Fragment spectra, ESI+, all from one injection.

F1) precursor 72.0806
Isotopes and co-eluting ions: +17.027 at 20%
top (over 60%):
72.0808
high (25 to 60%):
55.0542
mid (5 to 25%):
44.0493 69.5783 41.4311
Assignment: Ion C4H10N+, likely [M+H]+ of C4H9N; structure open. tR 14.4 min. Collision energy 50.
Structure candidates, most likely first: Pyrrolidine, C1CCNC1 as [M+H]+ 22%; 1-aminobutan-2-ol, CCC(O)CN as [M+H-H2O]+ 3%; not listed 75%

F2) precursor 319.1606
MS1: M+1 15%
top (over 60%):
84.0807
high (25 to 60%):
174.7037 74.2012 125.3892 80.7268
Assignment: The ion is C12H23N4O6+. This scan alone may not settle the call. Some main peaks are unassigned, so the spectrum may be mixed. tR 14.3 min. Collision energy 50.

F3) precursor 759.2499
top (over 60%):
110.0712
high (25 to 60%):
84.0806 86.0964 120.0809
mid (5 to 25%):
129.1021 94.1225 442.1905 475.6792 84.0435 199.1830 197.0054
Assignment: Candidate ion formulas, none certain: C38H39N4O13+ (score 0.11, explains 67%). Low-mass fragments fit 129.1021 C6H13N2O+, 120.0809 C8H10N+, 110.0712 C5H8N3+, 86.0964 C5H12N+, 84.0806 C5H10N+. Possible markers: 120.0809 (phenylalanine immonium), 110.0712 (histidine immonium), 86.0964 (leucine or isoleucine immonium). tR 14.3 min. Collision energy 50.

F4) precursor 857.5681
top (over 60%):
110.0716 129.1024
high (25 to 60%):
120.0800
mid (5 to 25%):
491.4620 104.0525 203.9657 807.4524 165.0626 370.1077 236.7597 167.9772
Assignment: Low-mass fragments fit 129.1024 C6H13N2O+, 110.0716 C5H8N3+. Possible markers: 110.0716 (histidine immonium). The spectrum may be mixed. tR 14.3 min. Collision energy 50.

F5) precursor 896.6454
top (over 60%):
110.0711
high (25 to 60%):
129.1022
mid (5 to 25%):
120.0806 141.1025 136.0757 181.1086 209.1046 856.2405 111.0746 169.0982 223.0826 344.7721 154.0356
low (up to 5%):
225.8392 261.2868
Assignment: Low-mass fragments fit 141.1025 C7H13N2O+, 136.0757 C8H10NO+, 129.1022 C6H13N2O+, 120.0806 C8H10N+, 110.0711 C5H8N3+. Possible markers: 120.0806 (phenylalanine immonium), 110.0711 (histidine immonium). The spectrum may be mixed. tR 14.3 min. Collision energy 50.

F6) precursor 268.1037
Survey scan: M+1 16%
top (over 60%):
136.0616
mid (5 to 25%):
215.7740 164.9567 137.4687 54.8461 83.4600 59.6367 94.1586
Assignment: The ion is C10H14N5O4+. tR 14.3 min. Collision energy 50.
Structure candidates for C10H13N5O4 [M+H]+, most likely first: 2-(hydroxymethyl)-5-(2-imino-1H-purin-9-yl)oxolane-3,4-diol, N=c1nc2c(c[nH]1)ncn2C1OC(CO)C(O)C1O 15%; Adenosine, Nc1ncnc2c1ncn2C1OC(CO)C(O)C1O 5%; 2-(6-aminopurin-9-yl)oxane-3,4,5-triol, Nc1ncnc2c1ncn2C1OCC(O)C(O)C1O 4%; not listed 76%

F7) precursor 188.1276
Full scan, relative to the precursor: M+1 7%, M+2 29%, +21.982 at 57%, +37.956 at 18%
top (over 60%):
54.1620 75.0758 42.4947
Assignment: Tentative composition C9H18NO3+. This scan alone may not settle the call. Some main peaks are unassigned, so the spectrum may be mixed. tR 14.3 min. Collision energy 50.

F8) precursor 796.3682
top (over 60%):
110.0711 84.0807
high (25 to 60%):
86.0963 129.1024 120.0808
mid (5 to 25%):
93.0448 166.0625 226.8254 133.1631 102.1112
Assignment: Low-mass fragments fit 129.1024 C6H13N2O+, 120.0808 C8H10N+, 110.0711 C5H8N3+, 93.0448 C5H5N2+, 86.0963 C5H12N+, 84.0807 C5H10N+. Possible markers: 120.0808 (phenylalanine immonium), 110.0711 (histidine immonium), 86.0963 (leucine or isoleucine immonium). The spectrum may be mixed. tR 14.3 min. Collision energy 50.

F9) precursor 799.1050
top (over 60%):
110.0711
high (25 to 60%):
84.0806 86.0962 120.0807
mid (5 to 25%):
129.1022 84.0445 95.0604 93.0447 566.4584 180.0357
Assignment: Low-mass fragments fit 129.1022 C6H13N2O+, 120.0807 C8H10N+, 110.0711 C5H8N3+, 95.0604 C5H7N2+, 93.0447 C5H5N2+, 86.0962 C5H12N+, 84.0806 C5H10N+, 84.0445 C4H6NO+. Possible markers: 120.0807 (phenylalanine immonium), 110.0711 (histidine immonium), 86.0962 (leucine or isoleucine immonium). The spectrum may be mixed. tR 14.4 min. Collision energy 50.

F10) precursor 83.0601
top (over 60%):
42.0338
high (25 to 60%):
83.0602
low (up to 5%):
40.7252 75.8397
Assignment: The ion is C4H7N2+. This scan alone may not settle the call. tR 14.3 min. Collision energy 50.

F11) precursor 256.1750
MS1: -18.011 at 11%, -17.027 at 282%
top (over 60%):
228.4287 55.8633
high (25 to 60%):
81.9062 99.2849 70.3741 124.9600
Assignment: The ion is C10H26NO6+. This ion alone may not settle the call. Some main peaks are unassigned, so the spectrum may be mixed. tR 14.3 min. Collision energy 50.

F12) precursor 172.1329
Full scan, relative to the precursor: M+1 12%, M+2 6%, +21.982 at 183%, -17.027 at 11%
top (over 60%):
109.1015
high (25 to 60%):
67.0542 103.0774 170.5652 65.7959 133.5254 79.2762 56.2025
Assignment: The ion is C9H18NO2+. Some main peaks are unassigned, so the spectrum may be mixed. tR 14.3 min. Collision energy 50.

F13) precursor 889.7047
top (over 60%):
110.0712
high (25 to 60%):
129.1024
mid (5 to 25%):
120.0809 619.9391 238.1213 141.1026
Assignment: Low-mass fragments fit 129.1024 C6H13N2O+, 120.0809 C8H10N+, 110.0712 C5H8N3+. Possible markers: 120.0809 (phenylalanine immonium), 110.0712 (histidine immonium). The spectrum may be mixed. tR 14.3 min. Collision energy 50.

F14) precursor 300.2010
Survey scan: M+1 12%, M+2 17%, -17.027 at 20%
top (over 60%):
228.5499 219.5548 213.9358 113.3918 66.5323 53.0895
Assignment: Tentative composition C12H30NO7+. This ion alone may not settle the call. Some main peaks are unassigned, so the spectrum may be mixed. tR 14.3 min. Collision energy 50.

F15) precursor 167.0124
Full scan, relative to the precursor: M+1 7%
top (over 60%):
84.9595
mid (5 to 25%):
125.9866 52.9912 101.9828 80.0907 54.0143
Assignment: Reads as inorganic or metal-containing ion. tR 14.3 min. Collision energy 50.

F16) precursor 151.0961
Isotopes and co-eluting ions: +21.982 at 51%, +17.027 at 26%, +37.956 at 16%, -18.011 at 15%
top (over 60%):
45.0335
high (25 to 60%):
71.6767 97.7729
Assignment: Ion C6H15O4+, likely [M+H]+ of C6H14O4; structure open. This scan alone may not settle the call. tR 14.3 min. Collision energy 50.
Structure candidates for C6H14O4 [M+H]+, most likely first: Triethylene glycol, OCCOCCOCCO 39%; 1-[1-(1-hydroxyethoxy)ethoxy]ethanol, CC(O)OC(C)OC(C)O 3%; not listed 58%

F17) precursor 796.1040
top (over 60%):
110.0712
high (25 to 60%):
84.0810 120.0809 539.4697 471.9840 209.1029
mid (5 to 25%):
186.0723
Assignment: Low-mass fragments fit 120.0809 C8H10N+, 110.0712 C5H8N3+, 84.0810 C5H10N+. Possible markers: 120.0809 (phenylalanine immonium), 110.0712 (histidine immonium), 84.0810 (lysine or pipecolate immonium). The spectrum may be mixed. tR 14.3 min. Collision energy 50.

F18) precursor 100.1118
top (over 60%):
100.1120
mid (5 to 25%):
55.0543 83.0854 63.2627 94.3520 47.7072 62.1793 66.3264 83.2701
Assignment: The ion is C6H14N+. The spectrum may be mixed. tR 14.3 min. Collision energy 50.

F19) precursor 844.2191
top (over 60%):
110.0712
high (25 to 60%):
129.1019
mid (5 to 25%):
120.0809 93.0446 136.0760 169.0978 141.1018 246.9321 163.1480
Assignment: Low-mass fragments fit 163.1480 C12H19+, 141.1018 C7H13N2O+, 129.1019 C6H13N2O+, 120.0809 C8H10N+, 110.0712 C5H8N3+, 93.0446 C5H5N2+. Possible markers: 120.0809 (phenylalanine immonium), 110.0712 (histidine immonium). The spectrum may be mixed. tR 14.3 min. Collision energy 50.

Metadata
Sample origin: Homo sapiens (uninfected)
MS platform: Thermo Orbitrap Exploris 240
Time: 12 h
Material: red blood cells
Health: uninfected
Treatment: vehicle (DMSO)
Sample: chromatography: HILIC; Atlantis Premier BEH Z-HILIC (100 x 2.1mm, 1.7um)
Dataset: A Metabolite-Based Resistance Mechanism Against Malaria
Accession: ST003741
